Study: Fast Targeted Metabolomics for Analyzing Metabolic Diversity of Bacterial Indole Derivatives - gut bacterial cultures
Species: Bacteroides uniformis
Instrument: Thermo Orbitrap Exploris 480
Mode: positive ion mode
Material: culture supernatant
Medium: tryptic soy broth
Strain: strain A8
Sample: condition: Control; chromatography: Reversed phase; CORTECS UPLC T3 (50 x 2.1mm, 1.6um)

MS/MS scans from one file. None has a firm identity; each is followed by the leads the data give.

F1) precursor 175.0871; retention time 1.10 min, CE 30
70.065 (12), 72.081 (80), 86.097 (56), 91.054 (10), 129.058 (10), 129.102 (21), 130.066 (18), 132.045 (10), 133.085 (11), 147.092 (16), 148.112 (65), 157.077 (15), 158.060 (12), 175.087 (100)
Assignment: Mass differences fit NH3 to 158.060, H2O to 157.077, CO to 147.092, CH3NO to 130.066. Small ions: 157.077 C10H9N2+, 147.092 C9H11N2+, 130.066 C9H8N+, 91.054 C7H7+. Commonly read as 130.066 (indole methylene), though other structures fit.

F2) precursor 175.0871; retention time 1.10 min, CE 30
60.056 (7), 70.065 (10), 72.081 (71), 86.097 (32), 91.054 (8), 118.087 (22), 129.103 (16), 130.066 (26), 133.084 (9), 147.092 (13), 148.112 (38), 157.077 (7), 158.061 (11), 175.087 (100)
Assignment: The ion is C10H11N2O+. A better scan would help confirm this.

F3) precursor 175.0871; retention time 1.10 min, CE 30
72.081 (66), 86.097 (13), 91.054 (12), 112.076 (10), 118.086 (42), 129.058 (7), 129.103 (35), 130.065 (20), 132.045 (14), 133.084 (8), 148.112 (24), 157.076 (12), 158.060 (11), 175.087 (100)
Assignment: Tentative composition C10H11N2O+.

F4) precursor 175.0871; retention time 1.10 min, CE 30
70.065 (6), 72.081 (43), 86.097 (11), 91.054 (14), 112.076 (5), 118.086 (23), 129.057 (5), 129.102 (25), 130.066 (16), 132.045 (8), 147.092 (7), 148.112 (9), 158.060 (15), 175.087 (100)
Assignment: Tentative composition C10H11N2O+.

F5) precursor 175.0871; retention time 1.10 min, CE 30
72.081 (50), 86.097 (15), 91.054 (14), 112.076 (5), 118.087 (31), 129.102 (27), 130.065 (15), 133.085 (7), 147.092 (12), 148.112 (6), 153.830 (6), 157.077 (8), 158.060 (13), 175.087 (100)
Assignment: Tentative composition C10H11N2O+.

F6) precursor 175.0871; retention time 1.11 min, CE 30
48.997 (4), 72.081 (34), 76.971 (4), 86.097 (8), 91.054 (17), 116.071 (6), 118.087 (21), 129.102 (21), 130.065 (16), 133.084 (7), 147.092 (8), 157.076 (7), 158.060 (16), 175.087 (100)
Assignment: Tentative composition C10H11N2O+.

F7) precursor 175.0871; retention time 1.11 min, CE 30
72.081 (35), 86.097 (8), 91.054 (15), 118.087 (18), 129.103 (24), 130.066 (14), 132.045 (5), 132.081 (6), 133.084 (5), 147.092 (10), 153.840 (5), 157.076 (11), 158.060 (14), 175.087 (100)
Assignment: Tentative composition C10H11N2O+.

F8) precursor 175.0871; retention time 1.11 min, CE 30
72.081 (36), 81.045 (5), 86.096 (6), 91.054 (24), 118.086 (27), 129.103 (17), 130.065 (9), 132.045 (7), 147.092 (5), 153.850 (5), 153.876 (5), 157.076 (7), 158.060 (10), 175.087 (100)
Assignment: Tentative composition C10H11N2O+.

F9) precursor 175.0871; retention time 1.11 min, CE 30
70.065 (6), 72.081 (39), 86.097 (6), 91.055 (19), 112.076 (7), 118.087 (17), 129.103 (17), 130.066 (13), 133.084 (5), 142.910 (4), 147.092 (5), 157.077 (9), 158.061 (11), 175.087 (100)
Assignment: Tentative composition C10H11N2O+.

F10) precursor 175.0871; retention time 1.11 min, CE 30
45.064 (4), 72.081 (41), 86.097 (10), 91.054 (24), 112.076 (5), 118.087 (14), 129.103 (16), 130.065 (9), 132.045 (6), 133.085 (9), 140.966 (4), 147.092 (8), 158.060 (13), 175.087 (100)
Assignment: Tentative composition C10H11N2O+.

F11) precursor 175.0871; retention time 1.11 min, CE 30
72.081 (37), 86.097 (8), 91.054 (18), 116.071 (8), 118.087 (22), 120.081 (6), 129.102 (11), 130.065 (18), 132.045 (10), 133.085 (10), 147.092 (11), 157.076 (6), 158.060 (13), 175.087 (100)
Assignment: Tentative composition C10H11N2O+.

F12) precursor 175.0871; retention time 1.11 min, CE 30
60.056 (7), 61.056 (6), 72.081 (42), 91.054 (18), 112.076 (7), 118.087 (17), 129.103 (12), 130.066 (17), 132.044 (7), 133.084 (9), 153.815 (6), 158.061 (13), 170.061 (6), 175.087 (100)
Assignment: Tentative composition C10H11N2O+.

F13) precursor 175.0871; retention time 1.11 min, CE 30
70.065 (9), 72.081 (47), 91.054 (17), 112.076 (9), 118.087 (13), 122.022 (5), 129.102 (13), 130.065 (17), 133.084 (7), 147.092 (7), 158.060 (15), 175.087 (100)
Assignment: Tentative composition C10H11N2O+.

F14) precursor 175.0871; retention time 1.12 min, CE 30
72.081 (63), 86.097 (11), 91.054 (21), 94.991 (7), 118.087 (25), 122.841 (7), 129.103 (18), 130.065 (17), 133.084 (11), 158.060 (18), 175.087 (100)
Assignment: Tentative composition C10H11N2O+.

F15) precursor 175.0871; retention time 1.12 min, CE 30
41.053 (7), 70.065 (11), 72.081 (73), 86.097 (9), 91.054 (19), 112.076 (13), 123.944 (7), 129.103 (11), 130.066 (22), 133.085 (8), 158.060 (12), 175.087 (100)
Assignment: Tentative composition C10H11N2O+.

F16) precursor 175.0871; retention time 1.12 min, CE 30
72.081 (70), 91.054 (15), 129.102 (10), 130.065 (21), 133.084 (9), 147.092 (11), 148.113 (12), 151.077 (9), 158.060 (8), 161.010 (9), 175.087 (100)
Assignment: The ion is C10H11N2O+. A better scan would help confirm this.

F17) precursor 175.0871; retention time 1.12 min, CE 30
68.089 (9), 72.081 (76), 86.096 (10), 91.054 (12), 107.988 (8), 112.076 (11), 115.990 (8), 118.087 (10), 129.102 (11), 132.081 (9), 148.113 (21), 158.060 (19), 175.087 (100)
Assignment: The ion is C10H11N2O+. A better scan would help confirm this.

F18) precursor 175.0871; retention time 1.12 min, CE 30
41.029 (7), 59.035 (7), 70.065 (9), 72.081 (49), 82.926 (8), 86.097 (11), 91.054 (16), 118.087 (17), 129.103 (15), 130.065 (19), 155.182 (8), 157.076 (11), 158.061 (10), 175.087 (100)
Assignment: The ion is C10H11N2O+. A better scan would help confirm this.

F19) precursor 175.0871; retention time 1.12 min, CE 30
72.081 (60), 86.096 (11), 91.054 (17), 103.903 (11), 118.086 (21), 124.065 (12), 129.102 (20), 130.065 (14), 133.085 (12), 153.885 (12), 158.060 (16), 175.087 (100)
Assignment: The ion is C10H11N2O+. A better scan would help confirm this.

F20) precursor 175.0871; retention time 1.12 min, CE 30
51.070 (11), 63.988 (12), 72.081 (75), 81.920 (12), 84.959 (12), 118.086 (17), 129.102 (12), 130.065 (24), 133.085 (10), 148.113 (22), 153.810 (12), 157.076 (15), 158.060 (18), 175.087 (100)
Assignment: The ion is C10H11N2O+. A better scan would help confirm this.

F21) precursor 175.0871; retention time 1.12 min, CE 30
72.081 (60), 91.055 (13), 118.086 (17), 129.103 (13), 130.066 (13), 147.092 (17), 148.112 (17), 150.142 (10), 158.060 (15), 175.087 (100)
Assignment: The ion is C10H11N2O+. A better scan would help confirm this.

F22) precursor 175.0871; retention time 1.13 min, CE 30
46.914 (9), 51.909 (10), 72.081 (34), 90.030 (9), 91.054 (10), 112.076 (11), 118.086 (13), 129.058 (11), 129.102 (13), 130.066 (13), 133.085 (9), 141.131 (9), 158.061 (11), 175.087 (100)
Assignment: The ion is C10H11N2O+. A better scan would help confirm this.

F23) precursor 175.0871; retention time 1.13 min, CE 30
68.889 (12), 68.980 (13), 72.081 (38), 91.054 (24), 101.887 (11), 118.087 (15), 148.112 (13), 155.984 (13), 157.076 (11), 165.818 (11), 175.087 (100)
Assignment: The ion is C10H11N2O+. A better scan would help confirm this.

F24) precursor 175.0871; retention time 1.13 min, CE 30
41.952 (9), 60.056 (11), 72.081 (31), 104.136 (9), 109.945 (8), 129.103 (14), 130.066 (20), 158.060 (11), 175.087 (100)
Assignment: The ion is C10H11N2O+. A better scan would help confirm this.

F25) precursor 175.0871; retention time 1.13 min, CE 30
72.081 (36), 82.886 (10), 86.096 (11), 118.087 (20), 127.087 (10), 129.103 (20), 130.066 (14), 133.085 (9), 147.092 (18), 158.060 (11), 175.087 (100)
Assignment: The ion is C10H11N2O+. A better scan would help confirm this.

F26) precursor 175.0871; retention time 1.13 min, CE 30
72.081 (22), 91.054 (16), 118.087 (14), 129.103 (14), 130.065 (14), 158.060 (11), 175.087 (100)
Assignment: The ion is C10H11N2O+. A better scan would help confirm this.

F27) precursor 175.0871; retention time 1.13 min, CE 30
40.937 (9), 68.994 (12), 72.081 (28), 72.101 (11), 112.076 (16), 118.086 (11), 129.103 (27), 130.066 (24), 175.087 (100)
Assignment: The ion is C10H11N2O+. A better scan would help confirm this.

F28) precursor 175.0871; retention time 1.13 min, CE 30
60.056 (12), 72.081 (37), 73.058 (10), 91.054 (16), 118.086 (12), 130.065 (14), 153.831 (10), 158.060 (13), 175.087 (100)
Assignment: The ion is C10H11N2O+. A better scan would help confirm this.

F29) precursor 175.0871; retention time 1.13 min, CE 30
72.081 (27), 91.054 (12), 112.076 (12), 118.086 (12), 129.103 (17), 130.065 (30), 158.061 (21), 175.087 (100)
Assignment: [M+H]+ of C10H10N2O, probably indole-3-acetamide, NC(=O)Cc1c[nH]c2ccccc12.
